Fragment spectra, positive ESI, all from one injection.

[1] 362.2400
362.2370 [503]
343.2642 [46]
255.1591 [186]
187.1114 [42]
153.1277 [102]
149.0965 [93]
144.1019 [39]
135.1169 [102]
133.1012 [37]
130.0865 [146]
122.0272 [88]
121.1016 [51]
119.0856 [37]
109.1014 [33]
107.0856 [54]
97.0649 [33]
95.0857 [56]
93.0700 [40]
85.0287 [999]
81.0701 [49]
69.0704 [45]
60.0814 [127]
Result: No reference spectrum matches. No confident formula. Small ions: 153.1277 C10H17O+, 149.0965 C10H13O+, 135.1169 C10H15+, 130.0865 C6H12NO2+, 121.1016 C9H13+, 107.0856 C8H11+, 95.0857 C7H11+, 85.0287 C4H5O2+, 60.0814 C3H10N+. Commonly read as 85.0287 (the acylcarnitine marker), though other structures fit. It comes off at 4.1 min.

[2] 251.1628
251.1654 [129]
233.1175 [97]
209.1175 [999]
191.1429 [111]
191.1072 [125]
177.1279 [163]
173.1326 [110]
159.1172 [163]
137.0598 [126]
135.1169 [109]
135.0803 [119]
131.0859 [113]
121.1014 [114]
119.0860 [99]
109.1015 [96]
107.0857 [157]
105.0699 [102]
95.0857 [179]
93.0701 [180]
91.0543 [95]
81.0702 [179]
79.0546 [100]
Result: Ion C15H23O3+, likely [M+H]+ of C15H22O3; structure open. It comes off at 4.1 min.
Fragment ions: 79.0546 C6H7+ | 81.0702 C6H9+ | 91.0543 C7H7+ | 93.0701 C7H9+ | 95.0857 C7H11+ | 105.0699 C8H9+ | 107.0857 C8H11+ | 109.1015 C8H13+ | 119.0860 C9H11+ | 121.1014 C9H13+ | 131.0859 C10H11+ | 135.0803 C9H11O+ | 135.1169 C10H15+ | 137.0598 C8H9O2+ | 159.1172 C12H15+ (C3H8O3 lost) | 173.1326 C13H17+ (C2H6O3 lost) | 177.1279 C12H17O+ (C3H6O2 lost) | 191.1072 C12H15O2+ (C3H8O lost) | 191.1429 C13H19O+ (C2H4O2 lost) | 209.1175 C12H17O3+ (C3H6 lost) | 251.1654 precursor

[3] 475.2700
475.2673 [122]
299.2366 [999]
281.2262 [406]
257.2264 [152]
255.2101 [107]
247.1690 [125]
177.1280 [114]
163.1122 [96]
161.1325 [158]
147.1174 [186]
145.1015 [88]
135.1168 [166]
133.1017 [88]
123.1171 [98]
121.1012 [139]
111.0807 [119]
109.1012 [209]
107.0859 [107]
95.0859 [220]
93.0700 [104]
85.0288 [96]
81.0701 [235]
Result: Tentative composition C27H39O7+. Another ion of the same compound would help confirm this. It comes off at 4.1 min.
Fragment ions: 81.0701 C6H9+ | 85.0288 C4H5O2+ | 93.0700 C7H9+ | 95.0859 C7H11+ | 107.0859 C8H11+ | 109.1012 C8H13+ | 111.0807 C7H11O+ | 121.1012 C9H13+ | 123.1171 C9H15+ | 133.1017 C10H13+ | 135.1168 C10H15+ | 145.1015 C11H13+ | 147.1174 C11H15+ | 161.1325 C12H17+ | 163.1122 C11H15O+ | 177.1280 C12H17O+ | 247.1690 C16H23O2+ | 255.2101 C19H27+ | 257.2264 C19H29+ | 281.2262 C21H29+ | 299.2366 C21H31O+ | 475.2673 precursor

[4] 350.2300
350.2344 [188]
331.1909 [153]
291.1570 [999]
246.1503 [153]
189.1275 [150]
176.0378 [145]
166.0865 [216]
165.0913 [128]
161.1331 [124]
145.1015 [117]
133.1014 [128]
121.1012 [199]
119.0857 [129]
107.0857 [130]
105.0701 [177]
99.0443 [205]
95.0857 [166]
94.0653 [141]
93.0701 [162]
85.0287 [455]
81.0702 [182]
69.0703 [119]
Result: Ion C18H33NNaO4+, likely [M+Na]+ of C18H33NO4; structure open. A better scan would help confirm this. It comes off at 4.1 min.
Fragment ions: 69.0703 C5H9+ | 81.0702 C6H9+ | 85.0287 C4H5O2+ | 93.0701 C7H9+ | 94.0653 C6H8N+ | 95.0857 C7H11+ | 99.0443 C5H7O2+ | 105.0701 C8H9+ | 107.0857 C8H11+ | 119.0857 C9H11+ | 121.1012 C9H13+ | 133.1014 C10H13+ | 145.1015 C11H13+ | 161.1331 C12H17+ | 165.0913 C10H13O2+ | 166.0865 C9H12NO2+ | 189.1275 C13H17O+ | 291.1570 C15H24NaO4+ (C3H9N lost) | 350.2344 precursor

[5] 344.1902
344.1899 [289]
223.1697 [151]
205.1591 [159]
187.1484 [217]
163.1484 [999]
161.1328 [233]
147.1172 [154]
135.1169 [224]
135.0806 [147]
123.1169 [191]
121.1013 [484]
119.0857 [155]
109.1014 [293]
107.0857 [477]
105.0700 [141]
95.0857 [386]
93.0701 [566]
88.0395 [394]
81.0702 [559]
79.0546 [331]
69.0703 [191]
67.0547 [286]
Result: Ion C17H30NO4S+, likely [M+H]+ of C17H29NO4S; structure open. It comes off at 4.1 min.
Fragment ions: 67.0547 C5H7+ | 69.0703 C5H9+ | 79.0546 C6H7+ | 81.0702 C6H9+ | 88.0395 C3H6NO2+ | 93.0701 C7H9+ | 95.0857 C7H11+ | 105.0700 C8H9+ | 107.0857 C8H11+ | 109.1014 C8H13+ | 119.0857 C9H11+ | 121.1013 C9H13+ | 123.1169 C9H15+ | 135.0806 C9H11O+ | 135.1169 C10H15+ | 147.1172 C11H15+ | 161.1328 C12H17+ | 163.1484 C12H19+ | 187.1484 C14H19+ | 205.1591 C14H21O+ | 223.1697 C14H23O2+ | 344.1899 precursor

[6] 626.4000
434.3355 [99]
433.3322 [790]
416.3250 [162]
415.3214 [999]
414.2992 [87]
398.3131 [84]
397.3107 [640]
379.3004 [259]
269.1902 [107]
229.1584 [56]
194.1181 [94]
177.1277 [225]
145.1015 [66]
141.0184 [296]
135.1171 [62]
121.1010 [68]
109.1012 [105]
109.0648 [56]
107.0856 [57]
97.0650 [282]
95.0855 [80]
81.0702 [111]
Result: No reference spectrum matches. Tentative formulas, best first: C32H56N3O9+ 0.14. Small ions: 145.1015 C11H13+, 135.1171 C10H15+, 121.1010 C9H13+, 109.1012 C8H13+, 107.0856 C8H11+, 97.0650 C6H9O+, 95.0855 C7H11+, 81.0702 C6H9+. It comes off at 4.1 min.

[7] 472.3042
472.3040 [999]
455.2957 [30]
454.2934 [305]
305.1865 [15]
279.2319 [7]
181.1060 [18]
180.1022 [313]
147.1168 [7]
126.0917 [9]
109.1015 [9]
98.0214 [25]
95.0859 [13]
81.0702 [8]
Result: Ion C26H43NNaO5+, likely [M+Na]+ of C26H43NO5; structure open. It comes off at 4.1 min.
Fragment ions: 95.0859 C7H11+ | 98.0214 C2H5NNaO2+ | 180.1022 C10H14NO2+ | 454.2934 C26H41NNaO4+ (H2O lost) | 472.3040 precursor

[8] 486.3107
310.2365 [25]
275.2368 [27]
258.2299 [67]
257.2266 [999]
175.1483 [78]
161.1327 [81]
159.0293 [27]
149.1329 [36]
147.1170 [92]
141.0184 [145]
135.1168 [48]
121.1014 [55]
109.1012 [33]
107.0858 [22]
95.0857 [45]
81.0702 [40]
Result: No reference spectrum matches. No confident formula. Small ions: 161.1327 C12H17+, 147.1170 C11H15+, 121.1014 C9H13+. It comes off at 4.1 min.

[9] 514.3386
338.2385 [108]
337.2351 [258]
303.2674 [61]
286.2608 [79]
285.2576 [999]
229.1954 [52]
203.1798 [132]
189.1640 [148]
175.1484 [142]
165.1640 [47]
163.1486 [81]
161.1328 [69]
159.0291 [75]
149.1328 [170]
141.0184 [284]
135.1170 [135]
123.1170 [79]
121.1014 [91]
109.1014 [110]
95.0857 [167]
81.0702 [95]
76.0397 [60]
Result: Tentatively Pregnanediol glucuronide, CC(O)C1CCC2C3CCC4CC(OC5OC(C(=O)O)C(O)C(O)C5O)CCC4(C)C3CCC12C or a related isomer (C27H44O8, [M+NH4]+). It comes off at 4.1 min.
Fragment ions: 81.0702 C6H9+ | 95.0857 C7H11+ | 109.1014 C8H13+ | 121.1014 C9H13+ | 123.1170 C9H15+ | 135.1170 C10H15+ | 141.0184 C6H5O4+ | 149.1328 C11H17+ | 159.0291 C6H7O5+ | 161.1328 C12H17+ | 163.1486 C12H19+ | 165.1640 C12H21+ | 175.1484 C13H19+ | 189.1640 C14H21+ | 203.1798 C15H23+ | 229.1954 C17H25+ | 285.2576 C21H33+ | 303.2674 C21H35O+
Structure candidates for C27H44O8 [M+NH4]+, most likely first: 57% Pregnanediol glucuronide, CC(O)C1CCC2C3CCC4CC(OC5OC(C(=O)O)C(O)C(O)C5O)CCC4(C)C3CCC12C | 4% CC(O)C1CCC2C3CCC4CC(OC5C(O)OC(C(=O)O)C(O)C5O)CCC4(C)C3CCC12C | 3% CC1CC2CC(OC3OC(C(=O)O)C(O)C(O)C3O)CCC2(C)C2CCC3(C)C(CCC3(C)O)C12 | 3% CC(OC1OC(C(=O)O)C(O)C(O)C1O)C1CCC2C3CCC4CC(O)CCC4(C)C3CCC12C (in silico) | 33% other

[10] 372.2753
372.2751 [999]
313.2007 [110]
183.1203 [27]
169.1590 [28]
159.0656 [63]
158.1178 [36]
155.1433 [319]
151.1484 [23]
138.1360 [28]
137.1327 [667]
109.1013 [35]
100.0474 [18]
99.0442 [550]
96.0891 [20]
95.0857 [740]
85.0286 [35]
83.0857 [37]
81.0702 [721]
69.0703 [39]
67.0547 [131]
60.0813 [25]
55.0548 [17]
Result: Tentative composition C20H38NO5+. A better scan would help confirm this. It comes off at 4.2 min.
Fragment ions: 67.0547 C5H7+ | 69.0703 C5H9+ | 81.0702 C6H9+ | 83.0857 C6H11+ | 85.0286 C4H5O2+ | 95.0857 C7H11+ | 99.0442 C5H7O2+ | 109.1013 C8H13+ | 137.1327 C10H17+ | 155.1433 C10H19O+ | 158.1178 C8H16NO2+ | 159.0656 C7H11O4+ | 313.2007 C17H29O5+ (C3H9N lost) | 372.2751 precursor

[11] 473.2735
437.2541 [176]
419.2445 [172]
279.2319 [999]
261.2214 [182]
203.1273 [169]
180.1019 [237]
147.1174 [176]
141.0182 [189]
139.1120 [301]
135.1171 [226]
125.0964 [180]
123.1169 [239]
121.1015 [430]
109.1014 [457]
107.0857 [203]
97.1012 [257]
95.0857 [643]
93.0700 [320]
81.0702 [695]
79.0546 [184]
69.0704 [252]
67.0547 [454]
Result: Tentative composition C24H41O9+. It comes off at 4.2 min.
Fragment ions: 67.0547 C5H7+ | 69.0704 C5H9+ | 79.0546 C6H7+ | 81.0702 C6H9+ | 93.0700 C7H9+ | 95.0857 C7H11+ | 97.1012 C7H13+ | 107.0857 C8H11+ | 109.1014 C8H13+ | 121.1015 C9H13+ | 123.1169 C9H15+ | 125.0964 C8H13O+ | 135.1171 C10H15+ | 139.1120 C9H15O+ | 141.0182 C6H5O4+ | 147.1174 C11H15+ | 203.1273 C10H19O4+ | 261.2214 C18H29O+ | 279.2319 C18H31O2+ | 419.2445 C24H35O6+ (3 H2O lost) | 437.2541 C24H37O7+ (2 H2O lost)

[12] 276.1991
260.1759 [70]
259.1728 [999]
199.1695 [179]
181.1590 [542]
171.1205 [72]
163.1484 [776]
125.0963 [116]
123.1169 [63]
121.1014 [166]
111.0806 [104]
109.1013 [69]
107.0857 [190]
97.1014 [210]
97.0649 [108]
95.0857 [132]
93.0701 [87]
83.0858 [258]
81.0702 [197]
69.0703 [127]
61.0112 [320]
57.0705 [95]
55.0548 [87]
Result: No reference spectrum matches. Tentative formulas, best first: C14H30NO2S+ 0.87. Top candidate: [M+H]+ of C14H29NO2S. If C14H30NO2S+: main product ions: 259.1728 C14H27O2S+, 199.1695 C12H23O2+, 181.1590 C12H21O+, 171.1205 C10H19S+, 163.1484 C12H19+, 125.0963 C8H13O+, 123.1169 C9H15+, 121.1014 C9H13+, 111.0806 C7H11O+, 109.1013 C8H13+, 107.0857 C8H11+, 97.1014 C7H13+, 97.0649 C6H9O+, 95.0857 C7H11+, 93.0701 C7H9+, 83.0858 C6H11+, 81.0702 C6H9+, 69.0703 C5H9+, 61.0112 C2H5S+, 57.0705 C4H9+, 55.0548 C4H7+. Mass differences fit NH3 to 259.1728. It comes off at 4.2 min.

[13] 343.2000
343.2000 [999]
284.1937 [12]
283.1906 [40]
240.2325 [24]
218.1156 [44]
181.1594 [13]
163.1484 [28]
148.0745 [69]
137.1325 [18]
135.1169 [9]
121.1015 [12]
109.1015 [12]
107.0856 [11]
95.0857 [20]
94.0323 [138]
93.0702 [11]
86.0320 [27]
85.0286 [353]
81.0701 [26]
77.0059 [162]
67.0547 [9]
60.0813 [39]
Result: Ion C18H28N2NaO3+, likely [M+Na]+ of C18H28N2O3; structure open. Another ion of the same compound would help confirm this. It comes off at 4.2 min.
Fragment ions: 60.0813 C3H10N+ | 81.0701 C6H9+ | 85.0286 C4H5O2+ | 95.0857 C7H11+ | 137.1325 C10H17+ | 148.0745 C7H11NNaO+ | 163.1484 C12H19+ | 218.1156 C11H17NNaO2+ | 283.1906 C17H26NNaO+• | 343.2000 precursor

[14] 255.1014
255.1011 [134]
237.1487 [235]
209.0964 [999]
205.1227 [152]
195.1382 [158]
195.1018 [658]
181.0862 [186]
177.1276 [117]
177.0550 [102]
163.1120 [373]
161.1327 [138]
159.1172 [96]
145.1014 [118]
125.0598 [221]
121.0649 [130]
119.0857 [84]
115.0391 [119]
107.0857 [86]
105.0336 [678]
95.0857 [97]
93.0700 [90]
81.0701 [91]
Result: Tentatively Ketoprofen, CC(C(=O)O)c1cccc(C(=O)c2ccccc2)c1 (C16H14O3, [M+H]+). It comes off at 4.2 min.
Fragment ions: 81.0701 C6H9+ | 93.0700 C7H9+ | 105.0336 C7H5O+ | 107.0857 C8H11+ | 115.0391 C5H7O3+ | 119.0857 C9H11+ | 121.0649 C8H9O+ | 125.0598 C7H9O2+ | 177.0550 C10H9O3+ (C6H6 lost) | 209.0964 C15H13O+ (CH2O2 lost) | 255.1011 precursor
Structure candidates for C16H14O3 [M+H]+, most likely first: 66% Ketoprofen, CC(C(=O)O)c1cccc(C(=O)c2ccccc2)c1 | 34% other

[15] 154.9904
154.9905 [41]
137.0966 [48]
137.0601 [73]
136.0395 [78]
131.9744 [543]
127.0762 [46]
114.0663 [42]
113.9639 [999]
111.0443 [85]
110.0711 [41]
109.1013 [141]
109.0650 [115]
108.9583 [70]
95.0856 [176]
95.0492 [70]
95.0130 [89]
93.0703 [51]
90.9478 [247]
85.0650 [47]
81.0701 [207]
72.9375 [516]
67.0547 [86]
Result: Reads as inorganic or metal-containing ion. It comes off at 4.2 min.

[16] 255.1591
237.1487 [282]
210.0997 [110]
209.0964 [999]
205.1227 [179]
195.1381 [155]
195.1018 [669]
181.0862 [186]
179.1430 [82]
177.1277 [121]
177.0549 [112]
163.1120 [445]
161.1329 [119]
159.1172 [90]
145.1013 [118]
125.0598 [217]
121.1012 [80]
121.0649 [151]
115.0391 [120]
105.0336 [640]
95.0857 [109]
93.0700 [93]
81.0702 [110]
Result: Ion C14H23O4+, likely [M+H]+ of C14H22O4; structure open. It comes off at 4.2 min.
Fragment ions: 81.0702 C6H9+ | 93.0700 C7H9+ | 95.0857 C7H11+ | 105.0336 C7H5O+ | 115.0391 C5H7O3+ | 121.0649 C8H9O+ | 121.1012 C9H13+ | 125.0598 C7H9O2+ | 145.1013 C11H13+ | 159.1172 C12H15+ (C2H8O4 lost) | 161.1329 C12H17+ (C2H6O4 lost) | 163.1120 C11H15O+ (C3H8O3 lost) | 177.1277 C12H17O+ (C2H6O3 lost) | 179.1430 C12H19O+ (C2H4O3 lost) | 181.0862 C10H13O3+ (C4H10O lost) | 195.1018 C11H15O3+ (C3H8O lost) | 195.1381 C12H19O2+ (C2H4O2 lost) | 205.1227 C13H17O2+ (CH6O2 lost) | 237.1487 C14H21O3+ (H2O lost)

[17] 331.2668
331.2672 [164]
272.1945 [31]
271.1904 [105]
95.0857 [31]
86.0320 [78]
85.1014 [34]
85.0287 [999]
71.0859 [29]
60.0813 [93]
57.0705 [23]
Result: Ion formula C18H36NO4+; adduct and structure open. What was isolated is the M+1 isotope of that ion. It comes off at 4.2 min.

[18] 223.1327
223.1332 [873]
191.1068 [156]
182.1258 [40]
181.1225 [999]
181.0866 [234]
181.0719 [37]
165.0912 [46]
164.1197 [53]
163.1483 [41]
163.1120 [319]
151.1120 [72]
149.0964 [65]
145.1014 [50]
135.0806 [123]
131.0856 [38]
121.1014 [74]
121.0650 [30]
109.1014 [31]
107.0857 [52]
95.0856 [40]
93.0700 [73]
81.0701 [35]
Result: Ion C13H19O3+, likely [M+H]+ of C13H18O3; structure open. It comes off at 4.2 min.
Fragment ions: 93.0700 C7H9+ | 107.0857 C8H11+ | 121.1014 C9H13+ | 135.0806 C9H11O+ (C4H8O2 lost) | 145.1014 C11H13+ (C2H6O3 lost) | 149.0964 C10H13O+ (C3H6O2 lost) | 151.1120 C10H15O+ (C3H4O2 lost) | 163.1120 C11H15O+ (C2H4O2 lost) | 165.0912 C10H13O2+ (C3H6O lost) | 181.0866 C10H13O3+ (C3H6 lost) | 181.1225 C11H17O2+ (C2H2O lost) | 191.1068 C12H15O2+ (CH4O lost) | 223.1332 precursor

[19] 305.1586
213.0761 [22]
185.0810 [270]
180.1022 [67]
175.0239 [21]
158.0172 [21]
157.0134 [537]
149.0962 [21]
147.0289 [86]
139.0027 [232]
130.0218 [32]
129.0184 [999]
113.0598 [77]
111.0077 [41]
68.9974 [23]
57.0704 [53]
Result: Tentatively 5-butoxy-3-butoxycarbonyl-3-hydroxy-5-oxopentanoic acid, CCCCOC(=O)CC(O)(CC(=O)O)C(=O)OCCCC or a related isomer (C14H24O7, [M+H]+). Class: Carboxylic acids and derivatives. It comes off at 4.3 min.
Fragment ions: 57.0704 C4H9+ | 111.0077 C5H3O3+ | 113.0598 C6H9O2+ | 129.0184 C5H5O4+ | 147.0289 C5H7O5+ | 157.0134 C6H5O5+ | 185.0810 C9H13O4+
Structure candidates for C14H24O7 [M+H]+, most likely first: 36% 5-butoxy-3-butoxycarbonyl-3-hydroxy-5-oxopentanoic acid, CCCCOC(=O)CC(O)(CC(=O)O)C(=O)OCCCC | 22% 1,3-Dibutyl citrate, CCCCOC(=O)CC(O)(CC(=O)OCCCC)C(=O)O | 3% CCCCOC(=O)CC(O)(CC(=O)OCC)C(=O)OCC | 39% other

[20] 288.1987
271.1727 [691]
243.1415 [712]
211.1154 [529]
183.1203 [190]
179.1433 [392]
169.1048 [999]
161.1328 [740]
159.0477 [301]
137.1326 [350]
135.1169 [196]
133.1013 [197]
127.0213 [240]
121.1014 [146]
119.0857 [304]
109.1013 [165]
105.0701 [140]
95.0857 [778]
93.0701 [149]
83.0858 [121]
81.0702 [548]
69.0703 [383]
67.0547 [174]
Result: Tentative composition C15H30NO2S+. It comes off at 4.3 min.
Fragment ions: 67.0547 C5H7+ | 69.0703 C5H9+ | 81.0702 C6H9+ | 83.0858 C6H11+ | 93.0701 C7H9+ | 95.0857 C7H11+ | 105.0701 C8H9+ | 109.1013 C8H13+ | 119.0857 C9H11+ | 121.1014 C9H13+ | 127.0213 C6H7OS+ | 133.1013 C10H13+ | 135.1169 C10H15+ | 137.1326 C10H17+ | 159.0477 C7H11O2S+ | 161.1328 C12H17+ | 169.1048 C10H17S+ | 179.1433 C12H19O+ | 183.1203 C11H19S+ | 211.1154 C12H19OS+ (C3H11NO lost) | 243.1415 C13H23O2S+ (C2H7N lost) | 271.1727 C15H27O2S+ (NH3 lost)

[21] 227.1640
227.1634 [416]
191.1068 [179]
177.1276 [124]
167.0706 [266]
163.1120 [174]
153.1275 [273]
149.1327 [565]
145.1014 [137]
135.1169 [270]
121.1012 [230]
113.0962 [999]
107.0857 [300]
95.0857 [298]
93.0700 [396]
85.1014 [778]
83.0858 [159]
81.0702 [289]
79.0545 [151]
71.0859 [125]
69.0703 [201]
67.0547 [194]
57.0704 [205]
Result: Ion C13H23O3+, likely [M+H]+ of C13H22O3; structure open. It comes off at 4.3 min.
Fragment ions: 57.0704 C4H9+ | 67.0547 C5H7+ | 69.0703 C5H9+ | 71.0859 C5H11+ | 79.0545 C6H7+ | 81.0702 C6H9+ | 83.0858 C6H11+ | 85.1014 C6H13+ | 93.0700 C7H9+ | 95.0857 C7H11+ | 107.0857 C8H11+ | 113.0962 C7H13O+ | 121.1012 C9H13+ | 135.1169 C10H15+ (C3H8O3 lost) | 145.1014 C11H13+ (C2H10O3 lost) | 149.1327 C11H17+ (C2H6O3 lost) | 153.1275 C10H17O+ (C3H6O2 lost) | 163.1120 C11H15O+ (C2H8O2 lost) | 177.1276 C12H17O+ (CH6O2 lost) | 227.1634 precursor

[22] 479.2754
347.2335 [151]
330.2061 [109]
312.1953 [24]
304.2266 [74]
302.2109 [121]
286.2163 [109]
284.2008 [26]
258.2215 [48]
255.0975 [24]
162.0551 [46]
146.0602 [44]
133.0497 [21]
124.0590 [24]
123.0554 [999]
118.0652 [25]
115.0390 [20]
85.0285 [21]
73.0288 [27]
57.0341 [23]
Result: Tentative composition C25H39N2O7+. It comes off at 4.3 min.
Fragment ions: 123.0554 C6H7N2O+ | 146.0602 C9H8NO+ | 162.0551 C9H8NO2+ | 258.2215 C18H28N+ | 286.2163 C19H28NO+ | 302.2109 C19H28NO2+ | 304.2266 C19H30NO2+ | 330.2061 C20H28NO3+ | 347.2335 C20H31N2O3+

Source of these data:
Source: Homo sapiens
MS platform: Q Exactive
Preparation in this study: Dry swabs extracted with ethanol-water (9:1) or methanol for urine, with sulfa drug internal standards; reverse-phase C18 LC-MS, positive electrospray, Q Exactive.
Sample: extract: methanol; material: urine; clinical group: healthy; method: C18 positive ESI, Q Exactive
Title: Amerindians UrbanizationGradient
Tags: feces, urine, skin, urban
MassIVE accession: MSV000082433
